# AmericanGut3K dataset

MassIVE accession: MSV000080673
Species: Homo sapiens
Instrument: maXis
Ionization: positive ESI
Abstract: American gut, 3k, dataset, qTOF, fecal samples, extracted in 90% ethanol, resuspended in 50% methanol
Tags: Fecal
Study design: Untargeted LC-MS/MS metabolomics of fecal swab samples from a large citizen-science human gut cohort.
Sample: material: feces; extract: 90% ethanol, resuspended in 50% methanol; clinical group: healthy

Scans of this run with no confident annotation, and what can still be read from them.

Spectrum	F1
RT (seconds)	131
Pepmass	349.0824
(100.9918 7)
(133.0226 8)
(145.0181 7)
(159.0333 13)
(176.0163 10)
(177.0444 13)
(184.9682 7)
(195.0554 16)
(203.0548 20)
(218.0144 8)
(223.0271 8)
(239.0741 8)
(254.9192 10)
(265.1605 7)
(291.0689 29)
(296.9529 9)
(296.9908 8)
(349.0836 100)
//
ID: Likely calcium adduct ion: CaC12H21O9+. A better scan would help confirm this. (p = 0.60)

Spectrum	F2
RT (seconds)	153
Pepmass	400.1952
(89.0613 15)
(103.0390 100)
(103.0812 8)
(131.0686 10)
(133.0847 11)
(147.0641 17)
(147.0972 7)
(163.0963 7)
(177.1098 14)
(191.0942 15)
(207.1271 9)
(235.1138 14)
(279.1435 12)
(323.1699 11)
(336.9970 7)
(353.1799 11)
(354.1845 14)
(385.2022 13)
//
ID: Best ion formula, uncertain: C19H30NO8+. This spectrum alone may not be enough to confirm it. (p = 0.56).
Assigned peaks: 103.0390 = C4H7O3+; 133.0847 = C6H13O3+; 147.0641 = C6H11O4+; 163.0963 = C7H15O4+; 191.0942 = C11H13NO2+•; 279.1435 = C12H23O7+; 323.1699 = C14H27O8+ (loss of C5H3N)

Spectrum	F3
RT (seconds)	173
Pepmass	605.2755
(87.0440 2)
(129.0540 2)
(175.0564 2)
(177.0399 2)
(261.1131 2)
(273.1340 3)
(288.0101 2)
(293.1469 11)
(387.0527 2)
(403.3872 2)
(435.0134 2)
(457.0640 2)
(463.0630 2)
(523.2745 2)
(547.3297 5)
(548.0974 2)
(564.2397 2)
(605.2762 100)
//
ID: Fragments with one fitting formula: 87.0440 C4H7O2+. No formula scored well. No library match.

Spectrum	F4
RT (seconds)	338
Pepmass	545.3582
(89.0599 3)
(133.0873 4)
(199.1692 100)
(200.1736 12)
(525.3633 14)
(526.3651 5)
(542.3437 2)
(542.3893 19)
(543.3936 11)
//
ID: Best ion formula, uncertain: C31H49N2O6+. A better scan would help confirm this. (p = 0.72).
Possible structures for C31H45NO6 [M+NH4]+ (probability): CC(CCC(=O)Nc1ccc(O)c(C(=O)O)c1)C1CCC2C3C(O)CC4CC(O)CCC4(C)C3CCC12C, p=0.11; not listed, p=0.89
Assigned peaks: 199.1692 = C12H23O2+

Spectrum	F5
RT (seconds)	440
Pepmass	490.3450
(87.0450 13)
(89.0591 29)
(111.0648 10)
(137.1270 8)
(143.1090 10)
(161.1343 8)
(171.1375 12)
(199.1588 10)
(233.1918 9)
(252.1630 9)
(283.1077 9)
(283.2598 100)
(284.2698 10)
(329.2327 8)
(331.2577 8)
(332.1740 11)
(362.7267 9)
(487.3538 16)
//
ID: Fragments with one fitting formula: 89.0591 C4H9O2+. Commonly read as 89.0591 (polyethylene glycol unit), though other structures fit. No formula scored well. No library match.

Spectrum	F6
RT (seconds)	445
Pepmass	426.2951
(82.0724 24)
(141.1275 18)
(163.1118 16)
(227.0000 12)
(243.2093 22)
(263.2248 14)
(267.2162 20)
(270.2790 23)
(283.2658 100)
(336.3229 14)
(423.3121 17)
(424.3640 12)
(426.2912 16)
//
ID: Best ion formula, uncertain: C25H41NNaO3+. This ion alone may not settle the call.

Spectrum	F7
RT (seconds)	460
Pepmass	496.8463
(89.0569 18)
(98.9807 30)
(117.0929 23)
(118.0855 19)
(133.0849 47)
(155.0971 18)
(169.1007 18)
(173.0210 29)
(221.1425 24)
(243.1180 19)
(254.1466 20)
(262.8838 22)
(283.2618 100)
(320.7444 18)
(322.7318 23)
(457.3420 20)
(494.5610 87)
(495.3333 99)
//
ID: Fragments with one fitting formula: 169.1007 C13H13+, 118.0855 C5H12NO2+. No formula scored well. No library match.

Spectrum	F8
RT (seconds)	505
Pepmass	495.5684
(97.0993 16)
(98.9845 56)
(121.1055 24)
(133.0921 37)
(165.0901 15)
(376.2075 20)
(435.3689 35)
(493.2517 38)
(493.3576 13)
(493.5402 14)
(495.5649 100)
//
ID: Best ion formula, uncertain: C34H72N+. What was isolated is the M+1 isotope of that ion.
